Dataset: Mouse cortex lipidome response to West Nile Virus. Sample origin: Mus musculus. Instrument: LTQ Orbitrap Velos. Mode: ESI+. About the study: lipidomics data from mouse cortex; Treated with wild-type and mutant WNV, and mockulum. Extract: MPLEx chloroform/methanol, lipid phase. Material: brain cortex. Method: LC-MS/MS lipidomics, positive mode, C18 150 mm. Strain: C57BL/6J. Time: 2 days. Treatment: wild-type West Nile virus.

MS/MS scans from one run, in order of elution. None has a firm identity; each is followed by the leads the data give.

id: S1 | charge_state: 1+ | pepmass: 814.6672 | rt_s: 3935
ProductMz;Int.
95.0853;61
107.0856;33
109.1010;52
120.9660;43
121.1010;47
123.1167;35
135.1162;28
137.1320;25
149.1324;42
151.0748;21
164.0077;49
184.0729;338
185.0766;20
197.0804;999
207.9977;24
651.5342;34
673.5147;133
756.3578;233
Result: Fragments with one fitting formula: 109.1010 C8H13+, 95.0853 C7H11+.

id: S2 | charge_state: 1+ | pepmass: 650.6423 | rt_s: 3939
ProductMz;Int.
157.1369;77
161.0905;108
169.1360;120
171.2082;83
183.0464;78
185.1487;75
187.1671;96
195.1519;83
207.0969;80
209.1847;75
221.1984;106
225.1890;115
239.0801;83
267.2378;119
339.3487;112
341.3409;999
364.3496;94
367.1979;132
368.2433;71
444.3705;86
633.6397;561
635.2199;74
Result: Tentative composition C42H84NO3+. (p = 0.79).
Assigned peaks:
- 341.3409 = C22H45O2+

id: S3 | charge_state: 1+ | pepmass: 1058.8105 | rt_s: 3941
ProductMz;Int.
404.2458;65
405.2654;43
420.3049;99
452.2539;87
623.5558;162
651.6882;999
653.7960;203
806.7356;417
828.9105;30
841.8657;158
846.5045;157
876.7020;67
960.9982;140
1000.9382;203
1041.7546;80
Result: [M+H]+ of C63H112NO9P; a weak lead is CCC=CCC=CCC=CCC=CCC=CCC=CCCC(=O)OC(COC(=O)CCCCCCCCCCCCCCCCC)COP(=O)(O)OCCNC(=O)CCCCCCCCCCCCCCCCC or something close to it. Likely class: Glycerophospholipids. A better scan would help confirm this. (p = 0.52).
Assigned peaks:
- 876.7020 = C49H99NO9P+
- 452.2539 = C24H39NO5P+
Candidates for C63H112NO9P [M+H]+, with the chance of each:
- CCC=CCC=CCC=CCC=CCC=CCC=CCCC(=O)OC(COC(=O)CCCCCCCCCCCCCCCCC)COP(=O)(O)OCCNC(=O)CCCCCCCCCCCCCCCCC: 0.24
- CCC=CCC=CCC=CCC=CCC=CCC=CCCC(=O)OCC(COP(=O)(O)OCCNC(=O)CCCCCCCCCCCCCCCCC)OC(=O)CCCCCCCCCCCCCCCCC: 0.19
- other: 0.57

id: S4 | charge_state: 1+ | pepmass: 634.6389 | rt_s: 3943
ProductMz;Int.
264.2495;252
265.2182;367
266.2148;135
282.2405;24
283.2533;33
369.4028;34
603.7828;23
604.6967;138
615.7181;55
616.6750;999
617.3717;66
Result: Reads as inorganic or metal-containing ion. A better scan would help confirm this. (p = 0.78)

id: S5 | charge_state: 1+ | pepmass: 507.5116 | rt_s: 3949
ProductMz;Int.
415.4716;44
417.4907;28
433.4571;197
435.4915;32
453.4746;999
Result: Tentative composition C34H67O2+. A better scan would help confirm this.

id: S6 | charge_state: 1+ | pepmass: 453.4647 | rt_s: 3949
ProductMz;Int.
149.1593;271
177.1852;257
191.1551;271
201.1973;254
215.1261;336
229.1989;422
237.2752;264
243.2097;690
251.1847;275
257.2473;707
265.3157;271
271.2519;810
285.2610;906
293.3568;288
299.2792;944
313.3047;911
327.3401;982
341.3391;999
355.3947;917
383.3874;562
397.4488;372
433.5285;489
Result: Tentative composition C30H61O2+. Some main peaks are unassigned, so the spectrum may be mixed.

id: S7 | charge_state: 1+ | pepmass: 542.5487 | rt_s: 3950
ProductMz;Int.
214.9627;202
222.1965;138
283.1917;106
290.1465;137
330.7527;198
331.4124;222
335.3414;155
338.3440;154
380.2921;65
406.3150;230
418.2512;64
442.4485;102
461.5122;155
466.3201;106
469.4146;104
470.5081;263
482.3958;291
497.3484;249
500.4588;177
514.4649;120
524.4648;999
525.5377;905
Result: Tentative composition C34H72NO3+. A better scan would help confirm this.

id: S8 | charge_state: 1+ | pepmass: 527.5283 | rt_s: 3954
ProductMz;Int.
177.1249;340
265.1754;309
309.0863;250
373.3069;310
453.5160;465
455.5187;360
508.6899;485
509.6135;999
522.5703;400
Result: Reads as inorganic or metal-containing ion. (p = 0.65)

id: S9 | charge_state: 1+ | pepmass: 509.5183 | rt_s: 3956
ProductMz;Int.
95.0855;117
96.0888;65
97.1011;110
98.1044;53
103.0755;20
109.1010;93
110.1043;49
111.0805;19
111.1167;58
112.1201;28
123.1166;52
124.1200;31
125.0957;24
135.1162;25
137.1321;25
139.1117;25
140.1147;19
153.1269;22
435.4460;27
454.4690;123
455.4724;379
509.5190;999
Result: Fragments with one fitting formula: 139.1117 C9H15O+, 137.1321 C10H17+, 135.1162 C10H15+, 125.0957 C8H13O+, 123.1166 C9H15+, 111.1167 C8H15+, 109.1010 C8H13+, 103.0755 C5H11O2+, 97.1011 C7H13+, 95.0855 C7H11+.

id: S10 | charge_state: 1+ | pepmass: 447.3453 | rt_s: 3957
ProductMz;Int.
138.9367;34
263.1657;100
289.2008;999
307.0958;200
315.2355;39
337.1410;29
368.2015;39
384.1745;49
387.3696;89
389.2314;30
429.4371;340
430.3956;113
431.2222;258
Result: Tentative composition C28H47O4+. A better scan would help confirm this. Some main peaks are unassigned, so the spectrum may be mixed.

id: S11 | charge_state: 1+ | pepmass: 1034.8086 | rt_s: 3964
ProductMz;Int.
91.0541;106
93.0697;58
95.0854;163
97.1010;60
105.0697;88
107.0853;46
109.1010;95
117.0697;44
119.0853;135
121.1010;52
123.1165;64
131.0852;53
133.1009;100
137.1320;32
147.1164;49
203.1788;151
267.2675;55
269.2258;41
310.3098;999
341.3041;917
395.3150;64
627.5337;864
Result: Fragments with one fitting formula: 133.1009 C10H13+, 131.0852 C10H11+, 123.1165 C9H15+, 121.1010 C9H13+, 119.0853 C9H11+, 109.1010 C8H13+, 105.0697 C8H9+, 97.1010 C7H13+, 95.0854 C7H11+, 93.0697 C7H9+, 91.0541 C7H7+.

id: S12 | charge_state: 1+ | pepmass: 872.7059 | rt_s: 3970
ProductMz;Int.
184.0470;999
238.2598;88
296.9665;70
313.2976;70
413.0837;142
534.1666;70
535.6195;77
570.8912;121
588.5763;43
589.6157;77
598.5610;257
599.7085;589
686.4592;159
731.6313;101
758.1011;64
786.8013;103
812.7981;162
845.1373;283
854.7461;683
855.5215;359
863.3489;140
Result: Tentative composition C50H99NO8P+. A better scan would help confirm this.

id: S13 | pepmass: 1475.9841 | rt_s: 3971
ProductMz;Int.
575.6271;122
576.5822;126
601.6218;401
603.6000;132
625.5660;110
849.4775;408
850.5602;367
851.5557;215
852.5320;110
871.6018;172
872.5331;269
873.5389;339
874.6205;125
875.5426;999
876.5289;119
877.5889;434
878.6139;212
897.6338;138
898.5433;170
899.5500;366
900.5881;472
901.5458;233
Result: Tentative composition C81H146NaO17P2+. A better scan would help confirm this. Some main peaks are unassigned, so the spectrum may be mixed.

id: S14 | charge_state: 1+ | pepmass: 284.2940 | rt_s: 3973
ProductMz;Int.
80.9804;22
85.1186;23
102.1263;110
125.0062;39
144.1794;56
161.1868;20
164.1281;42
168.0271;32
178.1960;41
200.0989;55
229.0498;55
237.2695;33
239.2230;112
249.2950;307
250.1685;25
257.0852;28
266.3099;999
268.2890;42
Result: Tentative composition C18H38NO+. Some main peaks are unassigned, so the spectrum may be mixed.

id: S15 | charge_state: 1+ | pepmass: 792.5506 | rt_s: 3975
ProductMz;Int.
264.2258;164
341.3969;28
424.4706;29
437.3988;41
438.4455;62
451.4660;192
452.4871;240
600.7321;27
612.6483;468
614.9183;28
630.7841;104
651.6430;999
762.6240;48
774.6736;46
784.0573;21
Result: Tentative composition C45H79NO8P+. Some main peaks are unassigned, so the spectrum may be mixed.

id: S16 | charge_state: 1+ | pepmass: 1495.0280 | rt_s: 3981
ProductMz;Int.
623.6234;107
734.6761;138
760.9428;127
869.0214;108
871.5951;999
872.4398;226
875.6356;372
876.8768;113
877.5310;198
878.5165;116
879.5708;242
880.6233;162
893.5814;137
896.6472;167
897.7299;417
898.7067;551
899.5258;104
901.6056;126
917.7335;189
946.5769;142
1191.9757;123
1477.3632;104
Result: Tentative composition C81H151NNaO17P2+. Another ion of the same compound would help confirm this. Some main peaks are unassigned, so the spectrum may be mixed.

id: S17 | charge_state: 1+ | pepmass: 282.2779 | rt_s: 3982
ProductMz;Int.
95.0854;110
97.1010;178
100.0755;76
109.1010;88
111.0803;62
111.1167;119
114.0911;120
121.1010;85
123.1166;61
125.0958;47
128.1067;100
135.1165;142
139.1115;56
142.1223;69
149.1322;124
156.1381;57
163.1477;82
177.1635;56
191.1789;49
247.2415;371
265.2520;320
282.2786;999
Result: A weak lead: FA 18:1 amide, C18H35NO, [M+H]+. (p = 0.50).
Assigned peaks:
- 282.2786 = precursor
- 265.2520 = C18H33O+ (NH3 lost)
- 247.2415 = C18H31+ (H2O + NH3 lost)
- 156.1381 = C9H18NO+
- 149.1322 = C11H17+
- 142.1223 = C8H16NO+
- 139.1115 = C9H15O+
- 135.1165 = C10H15+
- 128.1067 = C7H14NO+
- 125.0958 = C8H13O+
- 123.1166 = C9H15+
- 121.1010 = C9H13+
- 114.0911 = C6H12NO+
- 111.1167 = C8H15+
- 111.0803 = C7H11O+
- 109.1010 = C8H13+
- 100.0755 = C5H10NO+
- 97.1010 = C7H13+
- 95.0854 = C7H11+

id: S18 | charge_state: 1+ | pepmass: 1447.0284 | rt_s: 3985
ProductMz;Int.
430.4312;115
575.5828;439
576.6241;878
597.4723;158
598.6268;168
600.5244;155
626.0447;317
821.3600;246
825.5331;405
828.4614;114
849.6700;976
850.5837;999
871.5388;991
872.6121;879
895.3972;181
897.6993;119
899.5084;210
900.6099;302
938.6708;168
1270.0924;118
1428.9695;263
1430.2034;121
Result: Tentative composition C79H150NO17P2+. Another ion of the same compound would help confirm this. Some main peaks are unassigned, so the spectrum may be mixed.

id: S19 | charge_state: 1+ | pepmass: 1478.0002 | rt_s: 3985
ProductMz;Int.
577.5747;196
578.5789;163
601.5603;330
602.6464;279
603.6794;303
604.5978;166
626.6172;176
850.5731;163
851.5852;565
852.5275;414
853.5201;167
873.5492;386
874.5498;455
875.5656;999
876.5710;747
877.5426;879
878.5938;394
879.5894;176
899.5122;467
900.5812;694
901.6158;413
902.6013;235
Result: Tentative composition C81H148NaO17P2+. A better scan would help confirm this. Some main peaks are unassigned, so the spectrum may be mixed.

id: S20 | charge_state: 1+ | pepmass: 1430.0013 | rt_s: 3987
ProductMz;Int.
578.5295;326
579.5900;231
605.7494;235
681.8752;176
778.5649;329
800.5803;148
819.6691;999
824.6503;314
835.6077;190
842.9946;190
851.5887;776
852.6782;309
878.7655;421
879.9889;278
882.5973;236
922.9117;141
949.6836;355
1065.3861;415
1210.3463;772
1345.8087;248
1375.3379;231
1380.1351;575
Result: Tentative composition C79H147O17P2+. Another ion of the same compound would help confirm this. Some main peaks are unassigned, so the spectrum may be mixed.

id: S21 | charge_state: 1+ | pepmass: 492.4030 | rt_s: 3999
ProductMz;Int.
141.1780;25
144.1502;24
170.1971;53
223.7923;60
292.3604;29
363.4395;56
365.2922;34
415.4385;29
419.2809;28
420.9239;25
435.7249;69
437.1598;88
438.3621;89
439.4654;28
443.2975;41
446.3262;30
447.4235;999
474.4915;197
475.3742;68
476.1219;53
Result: Tentative composition C30H54NO4+. A better scan would help confirm this. Some main peaks are unassigned, so the spectrum may be mixed.

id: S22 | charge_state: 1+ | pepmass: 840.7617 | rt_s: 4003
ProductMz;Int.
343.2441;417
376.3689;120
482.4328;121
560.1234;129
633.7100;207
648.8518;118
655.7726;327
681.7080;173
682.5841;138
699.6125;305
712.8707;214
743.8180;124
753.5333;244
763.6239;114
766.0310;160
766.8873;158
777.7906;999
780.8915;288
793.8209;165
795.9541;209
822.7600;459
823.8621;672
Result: Tentative composition C51H102NO7+.
